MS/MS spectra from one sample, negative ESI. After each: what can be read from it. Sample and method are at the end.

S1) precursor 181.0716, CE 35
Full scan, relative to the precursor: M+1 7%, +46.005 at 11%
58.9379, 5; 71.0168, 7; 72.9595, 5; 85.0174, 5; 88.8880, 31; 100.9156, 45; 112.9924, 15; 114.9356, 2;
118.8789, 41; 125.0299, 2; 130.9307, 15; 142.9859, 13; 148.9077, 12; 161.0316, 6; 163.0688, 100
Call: Ion formula probably C6H13O6-. Some main peaks are unassigned, so the spectrum may be mixed. It comes off at 4857 s.

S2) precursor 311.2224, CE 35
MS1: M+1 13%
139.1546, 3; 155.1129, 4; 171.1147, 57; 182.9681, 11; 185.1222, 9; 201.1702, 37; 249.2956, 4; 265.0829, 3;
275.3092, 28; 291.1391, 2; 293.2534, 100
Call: Ion formula probably C18H31O4-. This scan alone may not settle the call. Some main peaks are unassigned, so the spectrum may be mixed. It comes off at 4858 s.

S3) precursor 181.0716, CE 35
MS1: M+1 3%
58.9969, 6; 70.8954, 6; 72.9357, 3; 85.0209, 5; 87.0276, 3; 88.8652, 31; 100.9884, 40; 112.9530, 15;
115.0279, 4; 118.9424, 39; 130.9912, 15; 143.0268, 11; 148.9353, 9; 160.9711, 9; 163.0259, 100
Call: Ion formula probably C6H13O6-. Some main peaks are unassigned, so the spectrum may be mixed. It comes off at 4889 s.

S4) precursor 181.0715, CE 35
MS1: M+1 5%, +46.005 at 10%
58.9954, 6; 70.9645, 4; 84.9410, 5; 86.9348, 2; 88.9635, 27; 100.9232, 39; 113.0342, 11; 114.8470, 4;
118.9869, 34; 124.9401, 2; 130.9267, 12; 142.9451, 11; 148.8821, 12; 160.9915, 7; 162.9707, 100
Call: Ion formula probably C6H13O6-. Some main peaks are unassigned, so the spectrum may be mixed. It comes off at 4915 s.

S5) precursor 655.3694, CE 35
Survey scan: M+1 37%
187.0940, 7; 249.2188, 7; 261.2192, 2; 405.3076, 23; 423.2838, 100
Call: Ion formula probably C34H55O12-. This scan alone may not settle the call. It comes off at 4926 s.

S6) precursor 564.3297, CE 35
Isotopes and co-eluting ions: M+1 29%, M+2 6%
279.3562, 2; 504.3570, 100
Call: Ion formula C27H51NO9P-; adduct and structure open. This scan alone may not settle the call. It comes off at 4952 s.

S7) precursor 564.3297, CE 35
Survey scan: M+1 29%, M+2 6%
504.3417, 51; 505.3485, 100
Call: Ion formula C27H51NO9P-; adduct and structure open. This scan alone may not settle the call. Some main peaks are unassigned, so the spectrum may be mixed. It comes off at 4953 s.

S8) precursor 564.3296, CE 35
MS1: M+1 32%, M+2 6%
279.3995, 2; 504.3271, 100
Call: Ion formula C27H51NO9P-; adduct and structure open. This scan alone may not settle the call. It comes off at 4957 s.

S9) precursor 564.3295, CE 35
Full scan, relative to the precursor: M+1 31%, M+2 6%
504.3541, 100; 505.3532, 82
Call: Ion formula C27H51NO9P-; adduct and structure open. This scan alone may not settle the call. It comes off at 4961 s.

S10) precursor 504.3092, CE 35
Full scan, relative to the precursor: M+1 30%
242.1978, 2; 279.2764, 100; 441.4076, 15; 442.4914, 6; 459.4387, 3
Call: Ion formula C25H47NO7P-; adduct and structure open. This scan alone may not settle the call. It comes off at 4969 s.

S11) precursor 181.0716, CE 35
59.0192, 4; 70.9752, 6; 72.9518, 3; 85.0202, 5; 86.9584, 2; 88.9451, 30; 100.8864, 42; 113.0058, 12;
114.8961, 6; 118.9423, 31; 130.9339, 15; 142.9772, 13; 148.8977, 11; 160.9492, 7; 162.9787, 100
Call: Ion formula probably C6H13O6-. Some main peaks are unassigned, so the spectrum may be mixed. It comes off at 4974 s.

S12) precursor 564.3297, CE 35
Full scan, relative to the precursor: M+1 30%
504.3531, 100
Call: Ion formula probably C27H51NO9P-. This scan alone may not settle the call. It comes off at 4983 s.

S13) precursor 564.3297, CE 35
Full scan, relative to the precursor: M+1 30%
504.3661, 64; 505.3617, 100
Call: Ion formula probably C27H51NO9P-. This scan alone may not settle the call. It comes off at 4983 s.

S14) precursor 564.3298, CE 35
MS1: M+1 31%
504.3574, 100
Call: Ion formula probably C27H51NO9P-. This scan alone may not settle the call. It comes off at 4987 s.

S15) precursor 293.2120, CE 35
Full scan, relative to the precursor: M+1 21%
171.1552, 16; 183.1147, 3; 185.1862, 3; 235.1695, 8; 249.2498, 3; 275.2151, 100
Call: Ion formula probably C18H29O3-. This scan alone may not settle the call. Some main peaks are unassigned, so the spectrum may be mixed. It comes off at 4988 s.

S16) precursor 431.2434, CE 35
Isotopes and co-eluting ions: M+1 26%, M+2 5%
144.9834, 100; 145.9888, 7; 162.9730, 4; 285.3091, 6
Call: Ion formula C25H35O6-; adduct and structure open. This scan alone may not settle the call. Some main peaks are unassigned, so the spectrum may be mixed. It comes off at 4993 s.

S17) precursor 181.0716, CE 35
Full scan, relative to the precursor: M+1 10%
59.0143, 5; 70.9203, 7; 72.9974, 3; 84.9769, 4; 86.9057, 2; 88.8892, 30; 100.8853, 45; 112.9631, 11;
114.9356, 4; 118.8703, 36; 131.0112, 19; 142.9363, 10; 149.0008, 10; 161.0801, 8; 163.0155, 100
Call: Ion formula probably C6H13O6-. Some main peaks are unassigned, so the spectrum may be mixed. It comes off at 5007 s.

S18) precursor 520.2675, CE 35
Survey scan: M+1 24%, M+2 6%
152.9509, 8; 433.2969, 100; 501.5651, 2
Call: Ion formula probably C24H43NO9P-. This scan alone may not settle the call. Some main peaks are unassigned, so the spectrum may be mixed. It comes off at 5020 s.

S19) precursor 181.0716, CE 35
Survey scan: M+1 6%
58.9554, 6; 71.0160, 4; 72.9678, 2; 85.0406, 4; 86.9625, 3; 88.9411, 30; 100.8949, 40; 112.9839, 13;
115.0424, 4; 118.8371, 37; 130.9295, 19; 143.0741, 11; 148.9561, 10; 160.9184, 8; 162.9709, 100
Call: Ion formula probably C6H13O6-. Some main peaks are unassigned, so the spectrum may be mixed. It comes off at 5028 s.

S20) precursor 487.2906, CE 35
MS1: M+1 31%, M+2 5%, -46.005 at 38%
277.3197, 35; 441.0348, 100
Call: Ion formula C25H43O9-; adduct and structure open. This scan alone may not settle the call. Some main peaks are unassigned, so the spectrum may be mixed. It comes off at 5033 s.

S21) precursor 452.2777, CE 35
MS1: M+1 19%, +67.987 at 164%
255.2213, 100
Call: Tentatively the lipid LPE 16:0 (C21H44NO7P, [M-H]-). This scan alone may not settle the call. Confidence 0.61. It comes off at 5033 s.

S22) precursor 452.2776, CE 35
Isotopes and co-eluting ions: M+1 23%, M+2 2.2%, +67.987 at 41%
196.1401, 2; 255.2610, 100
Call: Ion formula probably C21H43NO7P-. This scan alone may not settle the call. It comes off at 5038 s.

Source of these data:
Listed for the study as a whole: Petroselinum crispum, blank sample
MS platform: LTQ-FT (Thermo Fisher Scientific)
Run details: cultivar: Paramount; organism: Petroselinum crispum; treatment: cultivation shelf grown
Data set: LC-MS analysis of parsley
Accession: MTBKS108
